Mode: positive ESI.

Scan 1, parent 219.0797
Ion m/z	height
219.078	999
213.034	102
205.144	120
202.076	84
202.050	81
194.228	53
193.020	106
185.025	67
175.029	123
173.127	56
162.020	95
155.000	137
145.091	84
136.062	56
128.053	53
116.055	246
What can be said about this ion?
Tentative composition C8H15N2O3S+. The call may need more than this one scan. RT = 1.3 min

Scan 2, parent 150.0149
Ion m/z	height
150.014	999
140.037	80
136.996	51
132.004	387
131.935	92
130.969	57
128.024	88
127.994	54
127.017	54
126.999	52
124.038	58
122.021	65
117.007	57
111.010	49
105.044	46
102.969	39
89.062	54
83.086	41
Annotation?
Mass differences fit H2O to 132.004. RT = 1.7 min

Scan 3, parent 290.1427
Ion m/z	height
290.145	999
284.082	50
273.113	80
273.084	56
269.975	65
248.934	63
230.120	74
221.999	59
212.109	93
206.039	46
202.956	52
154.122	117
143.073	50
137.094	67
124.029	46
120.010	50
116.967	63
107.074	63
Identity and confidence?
Mass differences fit C2H4O2 to 230.120. Small ions: 154.122 C9H16NO+. RT = 3.1 min

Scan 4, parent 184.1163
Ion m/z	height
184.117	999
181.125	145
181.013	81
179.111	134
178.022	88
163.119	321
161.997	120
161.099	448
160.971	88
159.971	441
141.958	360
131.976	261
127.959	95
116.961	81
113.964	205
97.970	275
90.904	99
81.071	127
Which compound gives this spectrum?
No annotation. RT = 3.1 min

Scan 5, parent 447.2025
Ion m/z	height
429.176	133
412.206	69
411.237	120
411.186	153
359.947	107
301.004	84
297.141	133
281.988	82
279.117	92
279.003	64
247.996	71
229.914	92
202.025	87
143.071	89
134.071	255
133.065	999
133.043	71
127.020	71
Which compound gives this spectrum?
Tentative composition C24H31O8+. The call may need more than this one scan. RT = 5.5 min.
Peak formulas, by exact mass: 133.065: C9H9O+; 143.071: C7H11O3+

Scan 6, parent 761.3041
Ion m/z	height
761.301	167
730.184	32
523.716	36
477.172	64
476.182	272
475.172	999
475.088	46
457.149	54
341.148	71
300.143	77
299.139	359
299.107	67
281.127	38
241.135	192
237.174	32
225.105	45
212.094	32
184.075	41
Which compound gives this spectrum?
[M+H]+ of C39H44N4O12; a weak lead is C=CC1=C(C)C(=Cc2[nH]c(Cc3[nH]c(C=C4NC(=O)C(C)=C4C=C)c(C)c3CCC(=O)O)c(CCC(=O)OC3C(O)OC(C(=O)O)C(O)C3O)c2C)NC1=O or something close to it. Likely class: Tetrapyrroles and derivatives. RT = 5.8 min.
Peak formulas, by exact mass: 184.075: C12H10NO+; 299.107: C21H15O2+; 299.139: C17H19N2O3+; 341.148: C19H21N2O4+; 475.088: C23H15N4O8+; 475.172: C26H25N3O6+•; 476.182: C26H26N3O6+; 477.172: C19H29N2O12+; 761.301: precursor
Chance of each structure for C39H44N4O12 [M+H]+: Bilirubin glucuronide, C=CC1=C(C)C(=Cc2[nH]c(Cc3[nH]c(C=C4NC(=O)C(C)=C4C=C)c(C)c3CCC(=O)O)c(CCC(=O)OC3OC(C(=O)O)C(O)C(O)C3O)c2C)NC1=O, p=0.22; mono(glucosyluronic acid)bilirubin, C=CC1=C(C)C(=Cc2[nH]c(Cc3[nH]c(C=C4NC(=O)C(C)=C4C=C)c(C)c3CCC(=O)OC3OC(C(=O)O)C(O)C(O)C3O)c(CCC(=O)O)c2C)NC1=O, p=0.13; C=CC1=C(C)C(=Cc2[nH]c(Cc3[nH]c(C=C4NC(=O)C(C)=C4C=C)c(C)c3CCC(=O)O)c(CCC(=O)OC3C(O)OC(C(=O)O)C(O)C3O)c2C)NC1=O, p=0.12; C=CC1=C(C)C(=Cc2[nH]c(Cc3[nH]c(C=C4NC(=O)C(C)=C4C=C)c(C)c3CCC(=O)OC3C(O)C(O)OC(C(=O)O)C3O)c(CCC(=O)O)c2C)NC1=O, p=0.04; C=CC1=C(C)C(=Cc2[nH]c(Cc3[nH]c(C=C4NC(=O)C(C)=C4C=C)c(C)c3CCC(=O)O)c(CCC(=O)OC3C(O)C(O)OC(C(=O)O)C3O)c2C)NC1=O, p=0.03; something else, p=0.46

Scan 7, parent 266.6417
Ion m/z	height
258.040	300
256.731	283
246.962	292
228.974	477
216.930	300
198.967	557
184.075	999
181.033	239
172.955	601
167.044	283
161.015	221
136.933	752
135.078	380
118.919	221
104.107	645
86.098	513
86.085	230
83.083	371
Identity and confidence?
No confident match or formula. RT = 6.6 min

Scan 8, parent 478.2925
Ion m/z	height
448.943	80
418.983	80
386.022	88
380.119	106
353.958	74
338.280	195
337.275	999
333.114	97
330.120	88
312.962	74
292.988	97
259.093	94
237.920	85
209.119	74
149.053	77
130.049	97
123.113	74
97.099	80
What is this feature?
Tentative composition C23H45NO7P+. RT = 6.8 min

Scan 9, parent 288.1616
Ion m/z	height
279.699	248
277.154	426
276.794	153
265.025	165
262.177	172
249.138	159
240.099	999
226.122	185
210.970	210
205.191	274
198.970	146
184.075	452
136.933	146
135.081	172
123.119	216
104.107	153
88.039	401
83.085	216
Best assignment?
Small ions: 104.107 C5H14NO+, 88.039 C3H6NO2+, 83.085 C6H11+. RT = 7.1 min

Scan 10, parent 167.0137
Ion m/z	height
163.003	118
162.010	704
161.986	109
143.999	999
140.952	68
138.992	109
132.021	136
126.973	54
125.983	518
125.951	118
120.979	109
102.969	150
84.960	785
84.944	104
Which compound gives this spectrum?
Reads as inorganic or metal-containing ion. RT = 8.3 min

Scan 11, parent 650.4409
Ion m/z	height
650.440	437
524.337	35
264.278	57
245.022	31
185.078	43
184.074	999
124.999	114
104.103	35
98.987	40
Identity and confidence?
C33H65NO9P+; most likely C33H64NO9P as [M+H]+. No structure assigned. Likely class: Glycerophospholipids. RT = 8.8 min.
Peak formulas, by exact mass: 124.999: C2H6O4P+; 184.074: C5H15NO4P+; 650.440: precursor

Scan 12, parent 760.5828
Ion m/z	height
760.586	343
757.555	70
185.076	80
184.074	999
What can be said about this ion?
[M+H]+ of PC 34:1, C42H82NO8P. A better scan would help confirm this. RT = 9.0 min.
Peak formulas, by exact mass: 184.074: C12H10NO+; 760.586: precursor

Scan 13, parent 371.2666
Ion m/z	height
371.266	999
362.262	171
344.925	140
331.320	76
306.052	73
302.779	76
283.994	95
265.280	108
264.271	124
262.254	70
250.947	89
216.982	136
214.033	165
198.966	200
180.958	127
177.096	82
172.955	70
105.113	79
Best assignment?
Small ions: 105.113 C3H13N4+. RT = 9.1 min

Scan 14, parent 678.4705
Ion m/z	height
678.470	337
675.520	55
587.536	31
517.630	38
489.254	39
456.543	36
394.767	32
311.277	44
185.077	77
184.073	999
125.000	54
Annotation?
Tentative composition C35H69NO9P+. Likely class: Glycerophospholipids. RT = 9.8 min.
Peak formulas, by exact mass: 125.000: C2H6O4P+; 184.073: C5H15NO4P+; 678.470: precursor

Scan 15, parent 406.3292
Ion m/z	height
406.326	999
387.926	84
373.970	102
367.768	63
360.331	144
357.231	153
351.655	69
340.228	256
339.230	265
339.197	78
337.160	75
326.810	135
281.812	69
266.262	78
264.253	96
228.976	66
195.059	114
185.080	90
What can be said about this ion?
Ion formula C23H45NNaO3+; adduct and structure open. Another ion of the same compound would help confirm this. Much of the strong signal is not assigned to this ion. RT = 10.3 min

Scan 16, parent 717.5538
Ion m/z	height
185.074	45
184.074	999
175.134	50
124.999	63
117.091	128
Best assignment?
Tentative composition C39H78N2O7P+. RT = 11.1 min.
Peak formulas, by exact mass: 117.091: C6H13O2+; 124.999: C2H6O4P+; 184.074: C5H15NO4P+

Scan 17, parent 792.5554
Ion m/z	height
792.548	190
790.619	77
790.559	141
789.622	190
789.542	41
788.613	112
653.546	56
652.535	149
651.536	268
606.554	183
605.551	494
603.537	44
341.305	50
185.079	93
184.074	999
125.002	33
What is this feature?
Tentative composition C45H79NO8P+. A better scan would help confirm this. RT = 11.3 min

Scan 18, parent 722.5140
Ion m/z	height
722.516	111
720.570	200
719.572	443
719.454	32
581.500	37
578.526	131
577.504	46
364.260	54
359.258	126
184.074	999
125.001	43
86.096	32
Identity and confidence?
Ion formula C41H73NO7P+; adduct and structure open. RT = 12.8 min

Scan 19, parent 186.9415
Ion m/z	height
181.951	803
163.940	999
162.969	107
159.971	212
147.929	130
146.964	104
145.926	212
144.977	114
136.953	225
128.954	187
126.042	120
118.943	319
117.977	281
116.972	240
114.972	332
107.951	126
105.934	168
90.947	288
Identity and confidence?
Reads as inorganic or metal-containing ion. RT = 15.0 min

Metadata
Organism or sample type: Mus musculus
Instrument: maXis
Preparation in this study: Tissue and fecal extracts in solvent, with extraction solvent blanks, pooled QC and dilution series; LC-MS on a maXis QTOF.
Material: fetal intestine
Treatment: Streptococcus with saline
Dataset: CalTech murine model autism study
Keywords: mouse, autism, fecal, brain, placenta, intestine
